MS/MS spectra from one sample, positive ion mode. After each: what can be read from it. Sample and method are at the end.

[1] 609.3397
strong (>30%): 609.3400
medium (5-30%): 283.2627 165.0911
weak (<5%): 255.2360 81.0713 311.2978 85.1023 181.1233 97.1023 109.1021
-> Ion formula probably C34H50NaO8+. This scan alone may not settle the call. Retention 7.0 min.

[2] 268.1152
strong (>30%): 186.1124 [C9H16NO3+ (loss of C2H3NaO2)] 172.0968 [C8H14NO3+ (loss of C3H5NaO2)] 101.0601 [C5H9O2+] 87.0446 [C4H7O2+]
medium (5-30%): 268.1152 [C11H19NNaO5+ precursor] 186.2214 187.1159 90.9772 173.1004 98.9847
-> Likely formula C11H19NO5 ([M+Na]+, ion C11H19NNaO5+). This ion alone may not settle the call. Retention 7.0 min.

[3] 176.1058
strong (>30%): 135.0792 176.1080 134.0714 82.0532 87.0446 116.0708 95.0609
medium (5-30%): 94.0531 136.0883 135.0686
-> Small ions: 134.0714 C7H8N3+. Retention 7.1 min.

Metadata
Organism or sample type: Zea mays
Acquired on: Q-Exactive
Method: Q-Exactive LC-MS/MS
Data set: 3D-Maize I
